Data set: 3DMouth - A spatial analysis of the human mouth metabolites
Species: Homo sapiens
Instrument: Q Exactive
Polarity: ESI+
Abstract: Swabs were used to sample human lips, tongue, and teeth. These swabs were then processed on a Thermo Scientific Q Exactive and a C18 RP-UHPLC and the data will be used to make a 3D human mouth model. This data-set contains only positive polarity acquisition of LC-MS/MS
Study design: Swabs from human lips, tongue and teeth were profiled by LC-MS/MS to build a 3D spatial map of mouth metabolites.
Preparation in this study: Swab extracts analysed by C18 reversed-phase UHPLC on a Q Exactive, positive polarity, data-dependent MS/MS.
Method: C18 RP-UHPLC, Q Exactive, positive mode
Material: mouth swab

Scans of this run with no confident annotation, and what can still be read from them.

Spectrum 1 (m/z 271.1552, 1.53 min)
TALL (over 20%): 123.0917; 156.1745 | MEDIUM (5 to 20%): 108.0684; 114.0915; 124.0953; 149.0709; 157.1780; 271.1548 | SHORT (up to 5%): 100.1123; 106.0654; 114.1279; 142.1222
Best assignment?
Likely formula C15H18N4O ([M+H]+, ion C15H19N4O+).
Candidates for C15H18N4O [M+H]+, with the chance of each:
- 1,3-bis(5-amino-2-methylphenyl)urea, Cc1ccc(N)cc1NC(=O)Nc1cc(N)ccc1C, p=45%
- 1,3-bis(3-amino-4-methylphenyl)urea, Cc1ccc(NC(=O)Nc2ccc(C)c(N)c2)cc1N, p=5%
- 1,3-bis(3-amino-2-methylphenyl)urea, Cc1c(N)cccc1NC(=O)Nc1cccc(N)c1C, p=3%
- none of these, p=47%
Peaks:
- m/z 106.0654 C7H8N+
- m/z 114.0915 C6H12NO+
- m/z 123.0917 C7H11N2+
- m/z 149.0709 C8H9N2O+
- m/z 271.1548 precursor

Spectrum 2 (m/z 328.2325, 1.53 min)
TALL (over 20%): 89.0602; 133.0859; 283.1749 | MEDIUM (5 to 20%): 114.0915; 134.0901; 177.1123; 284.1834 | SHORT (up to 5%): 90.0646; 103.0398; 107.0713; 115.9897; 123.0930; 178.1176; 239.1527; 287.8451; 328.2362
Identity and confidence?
Tentatively CCOCCOCCOCCOCCOCCOCCO (C14H30O7, [M+NH4]+).
Candidates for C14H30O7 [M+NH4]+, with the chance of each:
- CCOCCOCCOCCOCCOCCOCCO, p=61%
- none of these, p=39%
Peaks:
- m/z 89.0602 C4H9O2+
- m/z 103.0398 C4H7O3+
- m/z 107.0713 C4H11O3+
- m/z 133.0859 C6H13O3+
- m/z 177.1123 C8H17O4+
- m/z 283.1749 C12H27O7+
- m/z 328.2362 precursor

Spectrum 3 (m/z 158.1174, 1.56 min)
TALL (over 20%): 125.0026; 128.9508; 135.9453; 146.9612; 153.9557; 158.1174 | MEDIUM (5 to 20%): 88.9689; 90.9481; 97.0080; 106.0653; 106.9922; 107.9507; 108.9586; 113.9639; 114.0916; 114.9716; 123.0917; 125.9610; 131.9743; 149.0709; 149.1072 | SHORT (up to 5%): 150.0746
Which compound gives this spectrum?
Ion formula probably C8H16NO2+. This spectrum alone may not be enough to confirm it. Some main peaks are unassigned, so the spectrum may be mixed.

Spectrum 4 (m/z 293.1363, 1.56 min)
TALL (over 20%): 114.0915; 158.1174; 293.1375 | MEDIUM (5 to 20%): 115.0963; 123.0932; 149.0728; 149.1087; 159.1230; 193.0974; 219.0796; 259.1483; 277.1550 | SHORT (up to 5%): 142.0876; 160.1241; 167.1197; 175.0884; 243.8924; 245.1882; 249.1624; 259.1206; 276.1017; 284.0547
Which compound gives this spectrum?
Ion formula probably C15H18N4NaO+. Another ion of the same compound would help confirm this.
Peaks:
- m/z 114.0915 C6H12NO+
- m/z 123.0932 C7H11N2+
- m/z 149.0728 C8H9N2O+
- m/z 149.1087 C9H13N2+
- m/z 293.1375 precursor

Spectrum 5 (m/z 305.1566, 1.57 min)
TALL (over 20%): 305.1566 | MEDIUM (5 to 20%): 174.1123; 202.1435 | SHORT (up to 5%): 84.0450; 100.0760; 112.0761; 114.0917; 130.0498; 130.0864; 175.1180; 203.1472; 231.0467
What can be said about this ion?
Ion formula probably C12H26NaO7+. This scan alone may not settle the call.

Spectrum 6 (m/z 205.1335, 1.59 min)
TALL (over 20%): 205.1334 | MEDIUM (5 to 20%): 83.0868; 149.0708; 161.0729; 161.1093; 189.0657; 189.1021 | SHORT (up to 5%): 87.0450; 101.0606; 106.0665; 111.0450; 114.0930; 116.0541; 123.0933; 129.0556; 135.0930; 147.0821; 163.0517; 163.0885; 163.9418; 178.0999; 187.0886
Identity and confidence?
Ion formula probably C12H17N2O+.
Peaks:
- m/z 83.0868 C6H11+
- m/z 106.0665 C7H8N+
- m/z 114.0930 C6H12NO+
- m/z 123.0933 C7H11N2+
- m/z 135.0930 C8H11N2+
- m/z 147.0821 C10H11O+
- m/z 149.0708 C8H9N2O+
- m/z 161.0729 C9H9N2O+
- m/z 161.1093 C10H13N2+
- m/z 163.0885 C9H11N2O+
- m/z 189.1021 C11H13N2O+
- m/z 205.1334 precursor

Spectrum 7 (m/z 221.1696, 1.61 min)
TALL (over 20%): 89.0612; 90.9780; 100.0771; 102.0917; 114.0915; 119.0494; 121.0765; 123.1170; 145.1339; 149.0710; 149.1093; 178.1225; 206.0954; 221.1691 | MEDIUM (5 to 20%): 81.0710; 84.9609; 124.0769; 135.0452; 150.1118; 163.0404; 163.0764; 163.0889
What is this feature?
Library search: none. No formula scored well.

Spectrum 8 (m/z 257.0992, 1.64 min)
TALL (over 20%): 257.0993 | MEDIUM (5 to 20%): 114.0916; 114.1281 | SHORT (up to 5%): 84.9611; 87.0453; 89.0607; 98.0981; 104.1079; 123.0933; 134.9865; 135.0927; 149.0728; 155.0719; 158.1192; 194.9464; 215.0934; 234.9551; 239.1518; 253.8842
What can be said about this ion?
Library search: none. No formula scored well. Low-mass fragments fit 123.0933 C7H11N2+, 104.1079 C5H14NO+, 98.0981 C6H12N+, 89.0607 C4H9O2+, 87.0453 C4H7O2+.

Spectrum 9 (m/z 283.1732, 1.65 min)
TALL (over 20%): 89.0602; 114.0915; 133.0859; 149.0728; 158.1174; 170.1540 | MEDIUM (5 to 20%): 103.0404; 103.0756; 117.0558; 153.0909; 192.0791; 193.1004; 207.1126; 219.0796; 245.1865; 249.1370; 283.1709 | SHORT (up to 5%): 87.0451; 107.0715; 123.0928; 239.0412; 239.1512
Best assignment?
The ion is C12H27O7+. This scan alone may not settle the call. Some main peaks are unassigned, so the spectrum may be mixed.

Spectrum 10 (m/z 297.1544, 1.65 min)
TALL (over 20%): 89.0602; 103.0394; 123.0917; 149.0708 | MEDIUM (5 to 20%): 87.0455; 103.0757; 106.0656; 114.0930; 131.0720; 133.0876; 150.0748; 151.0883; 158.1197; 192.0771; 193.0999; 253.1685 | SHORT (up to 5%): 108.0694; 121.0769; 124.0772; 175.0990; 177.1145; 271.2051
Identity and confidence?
Ion formula probably C12H25O8+. This scan alone may not settle the call. Some main peaks are unassigned, so the spectrum may be mixed.

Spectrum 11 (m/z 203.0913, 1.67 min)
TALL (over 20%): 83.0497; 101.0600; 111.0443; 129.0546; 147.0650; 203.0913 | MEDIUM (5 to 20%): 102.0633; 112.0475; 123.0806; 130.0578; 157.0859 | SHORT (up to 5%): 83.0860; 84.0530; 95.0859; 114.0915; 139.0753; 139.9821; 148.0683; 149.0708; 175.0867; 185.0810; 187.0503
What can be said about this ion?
Likely formula C9H14O5 ([M+H]+, ion C9H15O5+).
Candidates, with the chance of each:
- 6-(2,3-dihydroxypropoxy)-6-oxohexanoic acid, O=C(O)CCCCC(=O)OCC(O)CO as [M+H-H2O]+, p=9%
- 6-(oxiran-2-ylmethoxy)-6-oxohexanoic acid, O=C(O)CCCCC(=O)OCC1CO1 as [M+H]+, p=3%
- O=C1CCCCC(=O)OCC(O)CO1 as [M+H]+ (in silico), p=3%
- none of these, p=85%
Peaks:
- m/z 83.0497 C5H7O+
- m/z 101.0600 C5H9O2+
- m/z 111.0443 C6H7O2+
- m/z 123.0806 C8H11O+
- m/z 129.0546 C6H9O3+
- m/z 147.0650 C6H11O4+
- m/z 157.0859 C8H13O3+
- m/z 203.0913 precursor

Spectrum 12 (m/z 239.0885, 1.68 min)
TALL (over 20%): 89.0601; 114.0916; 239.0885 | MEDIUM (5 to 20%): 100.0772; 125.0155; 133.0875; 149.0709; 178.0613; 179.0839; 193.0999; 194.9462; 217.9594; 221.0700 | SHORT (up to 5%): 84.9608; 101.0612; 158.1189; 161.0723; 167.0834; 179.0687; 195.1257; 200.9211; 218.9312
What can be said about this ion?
Ion formula probably C10H16NaO5+. Another ion of the same compound would help confirm this.

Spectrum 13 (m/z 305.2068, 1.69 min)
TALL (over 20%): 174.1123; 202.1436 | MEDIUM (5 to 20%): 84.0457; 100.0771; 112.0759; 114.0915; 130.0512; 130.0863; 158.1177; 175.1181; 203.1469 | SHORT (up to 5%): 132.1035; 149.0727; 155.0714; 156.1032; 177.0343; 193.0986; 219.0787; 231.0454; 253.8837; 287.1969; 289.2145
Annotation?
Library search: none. Candidate ion formulas, none certain: C14H29N2O5+ (80% of fragment height). Top candidate: [M+H]+ of C14H28N2O5. Assuming C14H29N2O5+: peaks explained: 202.1436 C10H20NO3+, 174.1123 C8H16NO3+, 158.1177 C8H16NO2+, 130.0863 C6H12NO2+, 130.0512 C5H8NO3+, 114.0915 C6H12NO+, 112.0759 C6H10NO+, 100.0771 C5H10NO+, 84.0457 C4H6NO+.

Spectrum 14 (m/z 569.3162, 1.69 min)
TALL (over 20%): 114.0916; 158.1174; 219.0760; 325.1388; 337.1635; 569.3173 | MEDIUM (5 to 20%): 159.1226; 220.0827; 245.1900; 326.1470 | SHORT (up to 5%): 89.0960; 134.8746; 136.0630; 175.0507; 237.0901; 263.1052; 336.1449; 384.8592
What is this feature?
Ion formula probably C27H45N4O9+.
Peaks:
- m/z 114.0916 C6H12NO+
- m/z 158.1174 C8H16NO2+
- m/z 219.0760 C11H11N2O3+
- m/z 220.0827 C8H14NO6+
- m/z 245.1900 C17H25O+
- m/z 326.1470 C12H24NO9+
- m/z 569.3173 precursor

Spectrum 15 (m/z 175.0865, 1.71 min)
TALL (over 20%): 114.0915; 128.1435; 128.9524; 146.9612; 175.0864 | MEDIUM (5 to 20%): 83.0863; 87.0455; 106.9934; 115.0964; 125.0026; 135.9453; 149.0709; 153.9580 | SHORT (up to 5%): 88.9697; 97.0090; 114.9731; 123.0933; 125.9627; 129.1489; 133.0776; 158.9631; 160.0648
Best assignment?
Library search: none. No formula scored well. Low-mass fragments fit 123.0933 C7H11N2+, 83.0863 C6H11+.

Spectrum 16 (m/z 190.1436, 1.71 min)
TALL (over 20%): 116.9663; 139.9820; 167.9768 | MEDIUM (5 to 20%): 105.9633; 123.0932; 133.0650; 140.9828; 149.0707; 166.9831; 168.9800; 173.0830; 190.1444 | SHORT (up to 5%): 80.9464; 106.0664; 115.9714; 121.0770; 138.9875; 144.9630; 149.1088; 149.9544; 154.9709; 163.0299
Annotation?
Ion formula probably C9H20NO3+. This spectrum alone may not be enough to confirm it. Some main peaks are unassigned, so the spectrum may be mixed.

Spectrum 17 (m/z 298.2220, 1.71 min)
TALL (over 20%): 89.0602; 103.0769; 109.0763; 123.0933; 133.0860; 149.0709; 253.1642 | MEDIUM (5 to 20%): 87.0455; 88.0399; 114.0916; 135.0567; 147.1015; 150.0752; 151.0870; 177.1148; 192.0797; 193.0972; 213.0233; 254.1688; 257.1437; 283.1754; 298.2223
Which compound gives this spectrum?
Likely formula C13H28O6 ([M+NH4]+, ion C13H32NO6+). This scan alone may not settle the call.
Peaks:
- m/z 87.0455 C4H7O2+
- m/z 89.0602 C4H9O2+
- m/z 103.0769 C5H11O2+
- m/z 133.0860 C6H13O3+
- m/z 147.1015 C7H15O3+
- m/z 253.1642 C11H25O6+
- m/z 298.2223 precursor

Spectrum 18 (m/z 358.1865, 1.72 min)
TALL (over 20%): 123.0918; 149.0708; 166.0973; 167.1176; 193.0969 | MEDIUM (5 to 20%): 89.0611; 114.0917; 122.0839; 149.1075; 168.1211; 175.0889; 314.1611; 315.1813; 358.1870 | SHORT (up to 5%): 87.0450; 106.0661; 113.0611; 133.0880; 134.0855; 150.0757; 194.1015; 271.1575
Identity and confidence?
Likely formula C18H23N5O3 ([M+H]+, ion C18H24N5O3+).
Peaks:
- m/z 114.0917 C6H12NO+
- m/z 123.0918 C7H11N2+
- m/z 149.0708 C8H9N2O+
- m/z 149.1075 C9H13N2+
- m/z 166.0973 C8H12N3O+
- m/z 167.1176 C9H15N2O+
- m/z 175.0889 C10H11N2O+
- m/z 193.0969 C10H13N2O2+
- m/z 314.1611 C16H20N5O2+
- m/z 315.1813 C17H23N4O2+
- m/z 358.1870 precursor

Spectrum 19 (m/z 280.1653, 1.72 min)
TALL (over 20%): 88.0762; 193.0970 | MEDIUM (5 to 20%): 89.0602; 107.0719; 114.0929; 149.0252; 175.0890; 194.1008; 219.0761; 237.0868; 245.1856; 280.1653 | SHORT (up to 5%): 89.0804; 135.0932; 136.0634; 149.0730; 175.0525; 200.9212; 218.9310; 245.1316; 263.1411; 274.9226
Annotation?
Ion formula probably C14H22N3O3+.
Peaks:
- m/z 88.0762 C4H10NO+
- m/z 107.0719 C4H11O3+
- m/z 114.0929 C6H12NO+
- m/z 149.0252 C8H5O3+
- m/z 149.0730 C8H9N2O+
- m/z 175.0890 C10H11N2O+
- m/z 193.0970 C10H13N2O2+
- m/z 280.1653 precursor

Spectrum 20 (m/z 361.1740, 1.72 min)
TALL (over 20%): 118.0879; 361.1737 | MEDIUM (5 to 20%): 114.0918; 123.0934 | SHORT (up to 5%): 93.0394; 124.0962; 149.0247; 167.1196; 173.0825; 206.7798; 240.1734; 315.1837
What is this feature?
Likely formula C17H26N2O5 ([M+Na]+, ion C17H26N2NaO5+). Another ion of the same compound would help confirm this.
Peaks:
- m/z 114.0918 C6H12NO+
- m/z 118.0879 C5H12NO2+
- m/z 123.0934 C7H11N2+
- m/z 149.0247 C8H5O3+
- m/z 167.1196 C9H15N2O+
- m/z 173.0825 C8H13O4+
- m/z 240.1734 C15H23NNa+
- m/z 361.1737 precursor

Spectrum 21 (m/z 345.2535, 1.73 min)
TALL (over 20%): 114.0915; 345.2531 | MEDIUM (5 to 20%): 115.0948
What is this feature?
Ion formula probably C21H33N2O2+.
Peaks:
- m/z 114.0915 C6H12NO+
- m/z 345.2531 precursor

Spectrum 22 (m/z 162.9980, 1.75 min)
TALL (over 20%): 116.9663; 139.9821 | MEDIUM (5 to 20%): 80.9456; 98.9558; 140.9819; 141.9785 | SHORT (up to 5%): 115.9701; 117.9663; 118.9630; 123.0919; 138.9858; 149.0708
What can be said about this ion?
Reads as inorganic or metal-containing ion.
